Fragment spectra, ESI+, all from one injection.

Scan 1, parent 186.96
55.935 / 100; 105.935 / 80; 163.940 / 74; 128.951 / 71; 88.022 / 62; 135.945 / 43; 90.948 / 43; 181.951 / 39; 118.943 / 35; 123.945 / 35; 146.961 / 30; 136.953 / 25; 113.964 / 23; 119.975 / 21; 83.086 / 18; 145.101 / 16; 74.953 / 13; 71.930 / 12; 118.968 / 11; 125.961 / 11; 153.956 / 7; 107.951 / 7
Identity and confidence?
Likely inorganic or metal-containing ion. Observed at 4.6 min.

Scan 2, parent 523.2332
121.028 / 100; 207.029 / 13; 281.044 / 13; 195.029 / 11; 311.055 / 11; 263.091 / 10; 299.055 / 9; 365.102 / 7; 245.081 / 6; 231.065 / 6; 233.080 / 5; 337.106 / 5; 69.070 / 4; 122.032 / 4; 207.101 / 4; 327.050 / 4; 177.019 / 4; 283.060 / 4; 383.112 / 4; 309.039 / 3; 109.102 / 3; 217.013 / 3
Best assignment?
No formula scored well. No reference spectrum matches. Observed at 4.6 min.

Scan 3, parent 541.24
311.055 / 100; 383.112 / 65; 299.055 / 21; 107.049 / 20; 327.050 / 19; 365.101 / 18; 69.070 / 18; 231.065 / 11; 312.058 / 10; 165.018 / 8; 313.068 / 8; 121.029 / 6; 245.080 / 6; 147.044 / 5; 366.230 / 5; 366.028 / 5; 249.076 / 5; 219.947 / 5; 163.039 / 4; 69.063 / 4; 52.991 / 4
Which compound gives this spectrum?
Fragments with one fitting formula: 107.049 C7H7O+, 69.070 C5H9+. No formula scored well. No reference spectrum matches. Observed at 4.6 min.

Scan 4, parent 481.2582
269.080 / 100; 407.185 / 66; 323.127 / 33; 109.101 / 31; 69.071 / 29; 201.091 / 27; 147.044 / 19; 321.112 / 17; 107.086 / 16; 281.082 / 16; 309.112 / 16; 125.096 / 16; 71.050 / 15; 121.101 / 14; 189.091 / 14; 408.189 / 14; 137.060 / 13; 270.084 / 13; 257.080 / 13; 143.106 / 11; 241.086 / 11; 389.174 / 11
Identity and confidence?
Fragments with one fitting formula: 143.106 C8H15O2+, 125.096 C8H13O+, 109.101 C8H13+, 107.086 C8H11+, 71.050 C4H7O+, 69.071 C5H9+. No formula scored well. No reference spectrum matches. Observed at 4.6 min.

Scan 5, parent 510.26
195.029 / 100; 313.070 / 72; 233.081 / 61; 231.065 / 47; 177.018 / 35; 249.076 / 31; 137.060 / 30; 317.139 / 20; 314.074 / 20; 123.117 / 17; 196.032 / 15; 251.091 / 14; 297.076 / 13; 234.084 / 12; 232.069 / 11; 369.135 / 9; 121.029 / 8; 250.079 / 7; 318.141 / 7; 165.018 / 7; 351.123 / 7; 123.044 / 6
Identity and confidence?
Fragments with one fitting formula: 123.117 C9H15+, 123.044 C7H7O2+. No formula scored well. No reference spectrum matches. Observed at 4.6 min.

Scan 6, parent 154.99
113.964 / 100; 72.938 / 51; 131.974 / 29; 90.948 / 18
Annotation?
Likely inorganic or metal-containing ion. Observed at 4.6 min.

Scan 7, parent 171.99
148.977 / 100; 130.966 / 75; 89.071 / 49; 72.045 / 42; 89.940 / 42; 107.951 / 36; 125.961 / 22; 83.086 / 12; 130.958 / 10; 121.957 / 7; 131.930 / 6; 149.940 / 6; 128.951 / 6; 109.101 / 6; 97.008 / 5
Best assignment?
Likely inorganic or metal-containing ion. Observed at 4.6 min.

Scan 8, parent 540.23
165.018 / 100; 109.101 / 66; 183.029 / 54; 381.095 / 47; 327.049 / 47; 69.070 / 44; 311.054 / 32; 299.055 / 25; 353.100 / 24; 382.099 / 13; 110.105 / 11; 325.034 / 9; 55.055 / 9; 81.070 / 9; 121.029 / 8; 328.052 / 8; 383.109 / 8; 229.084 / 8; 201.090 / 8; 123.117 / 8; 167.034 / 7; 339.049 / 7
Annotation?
The ion is C30H35O9+. What was isolated is the M+1 isotope of that ion. Observed at 4.7 min.

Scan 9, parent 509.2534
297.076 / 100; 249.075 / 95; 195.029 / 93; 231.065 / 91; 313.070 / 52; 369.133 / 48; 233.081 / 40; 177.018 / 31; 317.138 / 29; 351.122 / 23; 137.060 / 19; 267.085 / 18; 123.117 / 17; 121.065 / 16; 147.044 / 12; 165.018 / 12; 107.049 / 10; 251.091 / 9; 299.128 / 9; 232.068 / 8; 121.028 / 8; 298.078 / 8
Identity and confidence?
Fragments with one fitting formula: 123.117 C9H15+, 121.065 C8H9O+, 107.049 C7H7O+. No formula scored well. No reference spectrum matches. Observed at 4.7 min.

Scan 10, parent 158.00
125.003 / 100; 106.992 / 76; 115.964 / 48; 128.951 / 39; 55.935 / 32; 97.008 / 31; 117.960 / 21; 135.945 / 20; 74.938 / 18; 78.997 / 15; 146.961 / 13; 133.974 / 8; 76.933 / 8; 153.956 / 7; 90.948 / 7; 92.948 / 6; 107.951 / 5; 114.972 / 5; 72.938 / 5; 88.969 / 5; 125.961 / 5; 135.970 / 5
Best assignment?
Likely inorganic or metal-containing ion. Observed at 4.7 min.

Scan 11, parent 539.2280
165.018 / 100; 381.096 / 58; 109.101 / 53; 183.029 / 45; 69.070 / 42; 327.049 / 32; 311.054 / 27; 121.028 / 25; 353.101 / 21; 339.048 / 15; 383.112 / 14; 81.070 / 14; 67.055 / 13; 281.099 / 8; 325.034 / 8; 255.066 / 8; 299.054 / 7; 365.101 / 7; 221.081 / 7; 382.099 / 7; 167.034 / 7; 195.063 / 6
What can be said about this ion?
Fragments with one fitting formula: 165.018 C8H5O4+, 109.101 C8H13+, 81.070 C6H9+, 69.070 C5H9+, 67.055 C5H7+. No formula scored well. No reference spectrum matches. Observed at 4.7 min.

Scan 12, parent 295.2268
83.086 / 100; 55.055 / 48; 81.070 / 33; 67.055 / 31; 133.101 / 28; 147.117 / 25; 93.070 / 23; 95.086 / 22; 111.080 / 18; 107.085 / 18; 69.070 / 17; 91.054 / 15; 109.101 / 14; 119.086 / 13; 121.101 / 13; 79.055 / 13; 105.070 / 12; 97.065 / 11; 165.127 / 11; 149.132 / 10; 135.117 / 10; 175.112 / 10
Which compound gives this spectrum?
Fragments with one fitting formula: 147.117 C11H15+, 135.117 C10H15+, 133.101 C10H13+, 119.086 C9H11+, 111.080 C7H11O+, 109.101 C8H13+, 107.085 C8H11+, 105.070 C8H9+, 97.065 C6H9O+, 95.086 C7H11+, 93.070 C7H9+, 91.054 C7H7+, 83.086 C6H11+, 81.070 C6H9+, 79.055 C6H7+, 69.070 C5H9+, 67.055 C5H7+. Possible markers: 91.054 (benzyl or tropylium). No formula scored well. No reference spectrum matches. Observed at 4.7 min.

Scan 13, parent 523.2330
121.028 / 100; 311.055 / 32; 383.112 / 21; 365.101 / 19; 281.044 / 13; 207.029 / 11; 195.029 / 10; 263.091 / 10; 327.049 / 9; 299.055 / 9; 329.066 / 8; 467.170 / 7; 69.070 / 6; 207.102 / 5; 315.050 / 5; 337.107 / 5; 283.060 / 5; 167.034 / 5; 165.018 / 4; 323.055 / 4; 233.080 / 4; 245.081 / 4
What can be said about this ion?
Fragments with one fitting formula: 69.070 C5H9+. No formula scored well. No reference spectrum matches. Observed at 4.7 min.

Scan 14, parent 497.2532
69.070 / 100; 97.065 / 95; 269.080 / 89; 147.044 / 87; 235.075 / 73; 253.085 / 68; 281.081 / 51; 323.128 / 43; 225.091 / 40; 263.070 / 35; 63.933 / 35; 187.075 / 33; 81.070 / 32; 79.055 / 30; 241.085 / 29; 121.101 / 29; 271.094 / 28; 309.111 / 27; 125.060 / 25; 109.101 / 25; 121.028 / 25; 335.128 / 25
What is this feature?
Fragments with one fitting formula: 125.060 C7H9O2+, 109.101 C8H13+, 97.065 C6H9O+, 81.070 C6H9+, 79.055 C6H7+, 69.070 C5H9+. No formula scored well. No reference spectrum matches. Observed at 4.7 min.

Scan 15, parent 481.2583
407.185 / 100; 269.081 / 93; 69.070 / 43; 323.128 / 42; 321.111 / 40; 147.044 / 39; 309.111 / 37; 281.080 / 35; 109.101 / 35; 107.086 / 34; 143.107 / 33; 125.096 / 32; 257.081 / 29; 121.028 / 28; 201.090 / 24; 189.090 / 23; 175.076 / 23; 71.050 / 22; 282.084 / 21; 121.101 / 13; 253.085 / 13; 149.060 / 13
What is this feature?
Fragments with one fitting formula: 143.107 C8H15O2+, 125.096 C8H13O+, 109.101 C8H13+, 107.086 C8H11+, 71.050 C4H7O+, 69.070 C5H9+. No formula scored well. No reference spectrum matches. Observed at 4.7 min.

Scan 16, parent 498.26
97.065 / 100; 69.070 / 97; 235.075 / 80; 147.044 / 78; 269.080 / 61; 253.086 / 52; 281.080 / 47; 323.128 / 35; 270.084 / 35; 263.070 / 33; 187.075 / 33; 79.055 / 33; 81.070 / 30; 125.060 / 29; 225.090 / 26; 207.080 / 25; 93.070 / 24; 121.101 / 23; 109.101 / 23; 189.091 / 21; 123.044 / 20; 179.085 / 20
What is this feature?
Fragments with one fitting formula: 125.060 C7H9O2+, 123.044 C7H7O2+, 109.101 C8H13+, 97.065 C6H9O+, 93.070 C7H9+, 81.070 C6H9+, 79.055 C6H7+, 69.070 C5H9+. No formula scored well. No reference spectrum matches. Observed at 4.7 min.

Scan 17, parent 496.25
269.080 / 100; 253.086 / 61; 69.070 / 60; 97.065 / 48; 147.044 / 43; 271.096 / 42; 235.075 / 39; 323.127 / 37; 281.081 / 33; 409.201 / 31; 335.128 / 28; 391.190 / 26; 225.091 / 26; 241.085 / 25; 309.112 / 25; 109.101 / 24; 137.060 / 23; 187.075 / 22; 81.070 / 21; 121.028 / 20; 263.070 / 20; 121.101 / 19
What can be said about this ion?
Fragments with one fitting formula: 109.101 C8H13+, 97.065 C6H9O+, 81.070 C6H9+, 69.070 C5H9+. No formula scored well. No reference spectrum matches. Observed at 4.7 min.

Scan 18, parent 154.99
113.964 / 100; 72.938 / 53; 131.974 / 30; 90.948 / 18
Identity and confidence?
Likely inorganic or metal-containing ion. Observed at 4.7 min.

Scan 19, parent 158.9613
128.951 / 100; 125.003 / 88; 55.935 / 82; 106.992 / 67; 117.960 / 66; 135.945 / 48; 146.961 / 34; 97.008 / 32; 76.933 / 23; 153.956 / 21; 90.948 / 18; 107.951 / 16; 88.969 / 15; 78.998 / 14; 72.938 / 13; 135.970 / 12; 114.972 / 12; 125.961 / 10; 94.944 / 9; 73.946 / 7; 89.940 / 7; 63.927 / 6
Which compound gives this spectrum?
Likely inorganic or metal-containing ion. Observed at 4.7 min.

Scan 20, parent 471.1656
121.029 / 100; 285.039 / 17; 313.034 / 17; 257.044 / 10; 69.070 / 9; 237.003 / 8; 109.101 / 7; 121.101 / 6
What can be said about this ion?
Fragments with one fitting formula: 109.101 C8H13+, 69.070 C5H9+. No formula scored well. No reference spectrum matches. Observed at 4.7 min.

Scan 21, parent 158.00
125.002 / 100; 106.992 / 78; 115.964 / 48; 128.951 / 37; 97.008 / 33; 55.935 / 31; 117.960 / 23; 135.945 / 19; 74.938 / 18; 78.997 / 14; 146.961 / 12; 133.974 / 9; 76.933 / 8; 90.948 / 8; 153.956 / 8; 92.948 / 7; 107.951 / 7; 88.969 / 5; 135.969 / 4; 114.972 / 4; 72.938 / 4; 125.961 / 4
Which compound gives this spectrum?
Likely inorganic or metal-containing ion. Observed at 4.7 min.

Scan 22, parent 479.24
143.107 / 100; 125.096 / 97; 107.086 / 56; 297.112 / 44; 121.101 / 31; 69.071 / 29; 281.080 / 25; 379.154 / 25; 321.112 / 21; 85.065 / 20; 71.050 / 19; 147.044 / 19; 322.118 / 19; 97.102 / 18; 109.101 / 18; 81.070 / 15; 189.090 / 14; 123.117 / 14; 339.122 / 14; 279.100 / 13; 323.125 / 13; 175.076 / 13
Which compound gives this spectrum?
Fragments with one fitting formula: 143.107 C8H15O2+, 125.096 C8H13O+, 123.117 C9H15+, 109.101 C8H13+, 107.086 C8H11+, 97.102 C7H13+, 85.065 C5H9O+, 81.070 C6H9+, 71.050 C4H7O+, 69.071 C5H9+. No formula scored well. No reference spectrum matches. Observed at 4.7 min.

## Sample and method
Species: Euphorbiaceae
Acquired on: Q-Exactive Plus
Preparation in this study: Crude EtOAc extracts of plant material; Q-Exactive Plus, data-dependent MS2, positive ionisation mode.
Material: plant crude extract
Setting: New Caledonia
Method: Q-Exactive Plus, ddMS2, positive mode
Extract: ethyl acetate
Study: New Caledonian Euphorbiaceae part1
Keywords: euphorbiaceae, new-caledonia
